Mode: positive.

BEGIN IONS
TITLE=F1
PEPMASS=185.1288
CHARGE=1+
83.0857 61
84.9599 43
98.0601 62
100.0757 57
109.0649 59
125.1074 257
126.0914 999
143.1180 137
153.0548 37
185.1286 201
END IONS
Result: Mass differences fit C2H2O to 143.1180, C2H4O2 to 125.1074. C9H17N2O2+; most likely C9H16N2O2 as [M+H]+. No structure assigned. Retention 4.8 min.
Ranked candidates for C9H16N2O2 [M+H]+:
N-[3-(2-oxopyrrolidin-1-yl)propyl]acetamide, CC(=O)NCCCN1CCCC1=O: 0.43
something else: 0.57

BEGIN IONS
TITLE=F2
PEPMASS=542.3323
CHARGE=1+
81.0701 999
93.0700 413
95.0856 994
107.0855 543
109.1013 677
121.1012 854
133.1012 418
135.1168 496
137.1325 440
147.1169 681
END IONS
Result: Small ions: 121.1012 C9H13+, 95.0856 C7H11+, 81.0701 C6H9+. Ranked ion formulas (unconfirmed): C28H48NO9+ 0.79. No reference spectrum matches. Retention 4.9 min.

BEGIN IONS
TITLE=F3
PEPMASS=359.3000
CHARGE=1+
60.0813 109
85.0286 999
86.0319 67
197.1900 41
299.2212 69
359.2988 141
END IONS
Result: Ion formula probably C20H40NO4+. What was isolated is the M+1 isotope of that ion. Retention 4.9 min.

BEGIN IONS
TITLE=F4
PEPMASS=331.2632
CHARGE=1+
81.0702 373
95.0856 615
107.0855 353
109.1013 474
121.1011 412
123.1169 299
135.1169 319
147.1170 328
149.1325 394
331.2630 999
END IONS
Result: A weak lead: FA 22:4;O, C22H36O3, [M+H-H2O]+. Retention 5.0 min.

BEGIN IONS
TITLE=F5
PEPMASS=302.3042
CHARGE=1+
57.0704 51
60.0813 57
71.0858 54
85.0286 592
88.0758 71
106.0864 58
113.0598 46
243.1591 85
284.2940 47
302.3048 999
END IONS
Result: C18H40NO2+; most likely C18H36O2 as [M+NH4]+. No structure assigned. Retention 5.0 min.

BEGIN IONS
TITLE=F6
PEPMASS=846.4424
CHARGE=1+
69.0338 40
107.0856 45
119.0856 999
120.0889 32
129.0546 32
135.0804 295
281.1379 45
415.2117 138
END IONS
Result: Small ions: 135.0804 C9H11O+, 119.0856 C9H11+. Formula: undetermined. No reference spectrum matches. Retention 4.8 min.

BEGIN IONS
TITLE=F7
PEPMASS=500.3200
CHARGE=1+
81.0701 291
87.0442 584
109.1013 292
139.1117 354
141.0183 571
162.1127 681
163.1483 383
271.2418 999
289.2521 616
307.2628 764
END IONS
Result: Assigned ions: 307.2628 C20H35O2+, 289.2521 C20H33O+, 271.2418 C20H31+, 162.1127 C7H16NO3+. Ion formula probably C26H46NO8+. Retention 4.9 min.

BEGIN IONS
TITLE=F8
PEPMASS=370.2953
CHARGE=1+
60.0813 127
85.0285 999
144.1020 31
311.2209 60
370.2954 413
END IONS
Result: Fragments: 311.2209 C18H31O4+, 85.0285 C4H5O2+, 60.0813 C3H10N+. C21H40NO4+; most likely C21H40NO4 as [M]+. No structure assigned. Class: Fatty Acyls. Retention 4.9 min.

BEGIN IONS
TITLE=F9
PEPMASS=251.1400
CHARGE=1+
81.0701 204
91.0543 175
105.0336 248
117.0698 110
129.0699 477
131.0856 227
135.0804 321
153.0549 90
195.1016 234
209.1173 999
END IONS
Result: Small ions: 135.0804 C9H11O+, 131.0856 C10H11+, 129.0699 C10H9+. Formula: undetermined. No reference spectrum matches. Retention 4.9 min.

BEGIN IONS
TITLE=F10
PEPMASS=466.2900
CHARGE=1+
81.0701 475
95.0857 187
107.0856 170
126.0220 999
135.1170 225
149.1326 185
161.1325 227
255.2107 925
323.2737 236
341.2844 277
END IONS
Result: Small ions: 161.1325 C12H17+, 135.1170 C10H15+, 81.0701 C6H9+. Ranked ion formulas (unconfirmed): C24H40N3O6+ 0.09. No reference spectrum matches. Retention 4.9 min.

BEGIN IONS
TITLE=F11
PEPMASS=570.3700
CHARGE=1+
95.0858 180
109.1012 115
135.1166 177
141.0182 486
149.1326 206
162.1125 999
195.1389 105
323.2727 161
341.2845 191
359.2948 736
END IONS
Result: Small ions: 162.1125 C7H16NO3+, 149.1326 C11H17+, 95.0858 C7H11+. Formula: undetermined. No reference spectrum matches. Retention 4.8 min.

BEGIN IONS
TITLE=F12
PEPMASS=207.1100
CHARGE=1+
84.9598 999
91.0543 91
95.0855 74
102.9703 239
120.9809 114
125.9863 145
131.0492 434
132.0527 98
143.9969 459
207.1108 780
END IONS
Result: Ion formula probably C9H16N2NaO2+. Another ion of the same compound would help confirm this. Some main peaks are unassigned, so the spectrum may be mixed. Retention 4.7 min.

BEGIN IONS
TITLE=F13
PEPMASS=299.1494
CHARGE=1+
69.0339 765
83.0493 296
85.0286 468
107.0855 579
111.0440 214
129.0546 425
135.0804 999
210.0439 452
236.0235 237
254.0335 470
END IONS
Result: C15H23O6+; most likely C15H22O6 as [M+H]+. No structure assigned. Retention 4.9 min.
Ranked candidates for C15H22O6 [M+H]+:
Cc1ccc(C2OC(CO)C(O)C(C(O)CO)O2)cc1C: 0.11
something else: 0.89

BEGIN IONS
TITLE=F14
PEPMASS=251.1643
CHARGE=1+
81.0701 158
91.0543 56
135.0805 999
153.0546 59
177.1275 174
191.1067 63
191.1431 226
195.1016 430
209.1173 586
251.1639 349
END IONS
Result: Mass differences fit C3H6 to 209.1173, C4H8 to 195.1016, C2H4O2 to 191.1431. C15H23O3+; most likely C15H22O3 as [M+H]+. No structure assigned. Retention 4.8 min.

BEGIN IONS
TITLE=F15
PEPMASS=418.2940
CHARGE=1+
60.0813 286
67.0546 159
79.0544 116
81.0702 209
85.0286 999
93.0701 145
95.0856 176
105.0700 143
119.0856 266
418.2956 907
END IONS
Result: A weak lead: CAR 18:5, C25H39NO4, [M+H]+. Retention 4.9 min.

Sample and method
Species: Homo sapiens
MS platform: Q Exactive
Preparation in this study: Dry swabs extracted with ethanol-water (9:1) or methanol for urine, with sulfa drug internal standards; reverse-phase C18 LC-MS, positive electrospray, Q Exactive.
Sample: material: urine; extract: methanol; method: C18 positive ESI, Q Exactive; clinical group: healthy
Data set: Amerindians UrbanizationGradient
MassIVE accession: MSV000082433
